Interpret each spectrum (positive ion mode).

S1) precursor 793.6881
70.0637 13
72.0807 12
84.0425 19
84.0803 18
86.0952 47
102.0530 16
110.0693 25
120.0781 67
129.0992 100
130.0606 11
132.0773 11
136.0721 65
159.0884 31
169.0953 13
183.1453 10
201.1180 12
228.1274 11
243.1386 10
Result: Fragments with one fitting formula: 102.0530 C4H8NO2+, 86.0952 C5H12N+, 84.0803 C5H10N+, 72.0807 C4H10N+, 70.0637 C4H8N+. Observed at 4.6 min.

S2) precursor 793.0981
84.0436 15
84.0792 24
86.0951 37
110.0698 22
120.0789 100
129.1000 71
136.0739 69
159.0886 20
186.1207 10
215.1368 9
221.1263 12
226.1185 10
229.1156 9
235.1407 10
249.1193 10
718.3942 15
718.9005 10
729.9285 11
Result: Fragments with one fitting formula: 86.0951 C5H12N+, 84.0792 C5H10N+. Observed at 4.5 min.

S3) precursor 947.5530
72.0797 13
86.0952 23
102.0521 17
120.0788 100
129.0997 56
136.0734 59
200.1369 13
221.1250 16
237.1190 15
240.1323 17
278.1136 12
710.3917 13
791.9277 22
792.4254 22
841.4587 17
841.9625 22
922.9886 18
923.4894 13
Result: Fragments with one fitting formula: 86.0952 C5H12N+, 72.0797 C4H10N+. Observed at 4.5 min.

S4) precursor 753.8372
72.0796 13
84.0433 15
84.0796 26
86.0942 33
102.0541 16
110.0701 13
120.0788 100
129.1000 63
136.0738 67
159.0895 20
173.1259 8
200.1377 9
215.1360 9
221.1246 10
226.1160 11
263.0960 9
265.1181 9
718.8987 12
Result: Fragments with one fitting formula: 102.0541 C4H8NO2+, 84.0796 C5H10N+, 72.0796 C4H10N+. Observed at 4.5 min.

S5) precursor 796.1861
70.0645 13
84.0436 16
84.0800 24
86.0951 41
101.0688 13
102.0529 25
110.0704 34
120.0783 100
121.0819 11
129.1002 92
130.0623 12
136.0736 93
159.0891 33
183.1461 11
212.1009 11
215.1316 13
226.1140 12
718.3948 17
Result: Fragments with one fitting formula: 102.0529 C4H8NO2+, 101.0688 C4H9N2O+, 86.0951 C5H12N+, 84.0800 C5H10N+, 70.0645 C4H8N+. Observed at 4.6 min.

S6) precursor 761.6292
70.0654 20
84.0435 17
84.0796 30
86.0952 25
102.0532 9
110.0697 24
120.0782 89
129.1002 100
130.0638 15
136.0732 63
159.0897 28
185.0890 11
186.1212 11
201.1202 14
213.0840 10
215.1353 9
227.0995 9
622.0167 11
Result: Fragments with one fitting formula: 102.0532 C4H8NO2+, 86.0952 C5H12N+, 84.0796 C5H10N+, 70.0654 C4H8N+. Observed at 4.6 min.

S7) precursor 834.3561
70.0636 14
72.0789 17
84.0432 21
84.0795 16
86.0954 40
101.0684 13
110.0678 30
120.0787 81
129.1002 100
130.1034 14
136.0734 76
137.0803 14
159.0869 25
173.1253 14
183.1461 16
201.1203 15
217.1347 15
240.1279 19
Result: Fragments with one fitting formula: 86.0954 C5H12N+, 84.0795 C5H10N+, 72.0789 C4H10N+, 70.0636 C4H8N+. Observed at 4.6 min.

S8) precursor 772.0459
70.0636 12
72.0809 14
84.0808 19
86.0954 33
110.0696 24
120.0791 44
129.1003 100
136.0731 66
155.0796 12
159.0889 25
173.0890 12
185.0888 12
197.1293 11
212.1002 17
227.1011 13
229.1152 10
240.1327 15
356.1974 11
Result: Fragments with one fitting formula: 86.0954 C5H12N+, 84.0808 C5H10N+, 72.0809 C4H10N+, 70.0636 C4H8N+. Observed at 4.5 min.

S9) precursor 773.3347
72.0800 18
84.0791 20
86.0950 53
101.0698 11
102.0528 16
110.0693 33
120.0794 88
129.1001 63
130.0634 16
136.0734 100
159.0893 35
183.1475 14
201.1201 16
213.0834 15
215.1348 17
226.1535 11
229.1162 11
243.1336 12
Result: Fragments with one fitting formula: 101.0698 C4H9N2O+, 86.0950 C5H12N+, 84.0791 C5H10N+, 72.0800 C4H10N+. Observed at 4.6 min.

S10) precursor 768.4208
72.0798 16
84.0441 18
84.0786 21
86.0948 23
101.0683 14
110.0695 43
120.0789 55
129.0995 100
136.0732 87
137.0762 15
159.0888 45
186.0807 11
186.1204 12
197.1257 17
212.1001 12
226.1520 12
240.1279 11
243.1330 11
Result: Fragments with one fitting formula: 86.0948 C5H12N+, 72.0798 C4H10N+. Observed at 4.6 min.

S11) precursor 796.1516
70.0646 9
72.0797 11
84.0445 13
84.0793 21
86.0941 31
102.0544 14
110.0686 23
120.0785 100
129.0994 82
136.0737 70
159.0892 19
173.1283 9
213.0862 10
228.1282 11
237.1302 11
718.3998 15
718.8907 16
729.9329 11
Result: Fragments with one fitting formula: 102.0544 C4H8NO2+, 84.0793 C5H10N+, 72.0797 C4H10N+, 70.0646 C4H8N+. Observed at 4.5 min.

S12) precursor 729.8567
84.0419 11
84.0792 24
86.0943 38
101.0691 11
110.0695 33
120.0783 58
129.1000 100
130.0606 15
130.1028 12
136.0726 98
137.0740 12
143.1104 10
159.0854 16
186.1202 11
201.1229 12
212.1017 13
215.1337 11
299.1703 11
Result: Fragments with one fitting formula: 101.0691 C4H9N2O+, 84.0792 C5H10N+. Observed at 4.6 min.

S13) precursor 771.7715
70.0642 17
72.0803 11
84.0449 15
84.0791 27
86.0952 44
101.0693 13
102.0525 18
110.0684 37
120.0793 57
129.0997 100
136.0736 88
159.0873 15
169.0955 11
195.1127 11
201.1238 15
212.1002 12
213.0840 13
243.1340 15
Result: Fragments with one fitting formula: 101.0693 C4H9N2O+, 86.0952 C5H12N+, 84.0791 C5H10N+, 84.0449 C4H6NO+, 72.0803 C4H10N+, 70.0642 C4H8N+. Observed at 4.6 min.

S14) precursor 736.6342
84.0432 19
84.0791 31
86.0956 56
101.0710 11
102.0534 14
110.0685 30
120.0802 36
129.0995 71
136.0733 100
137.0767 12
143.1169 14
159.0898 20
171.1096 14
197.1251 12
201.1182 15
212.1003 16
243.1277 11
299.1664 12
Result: Fragments with one fitting formula: 102.0534 C4H8NO2+, 101.0710 C4H9N2O+, 86.0956 C5H12N+, 84.0791 C5H10N+. Observed at 4.6 min.

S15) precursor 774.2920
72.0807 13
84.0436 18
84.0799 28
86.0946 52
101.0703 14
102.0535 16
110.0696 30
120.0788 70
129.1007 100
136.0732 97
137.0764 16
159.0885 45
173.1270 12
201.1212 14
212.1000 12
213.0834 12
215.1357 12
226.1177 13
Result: Fragments with one fitting formula: 102.0535 C4H8NO2+, 101.0703 C4H9N2O+, 86.0946 C5H12N+, 84.0799 C5H10N+, 72.0807 C4H10N+. Observed at 4.5 min.

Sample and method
Organism or sample type: Homo sapiens
Acquired on: impact
Clinical group: inflammatory bowel disease
Material: intestinal biopsy
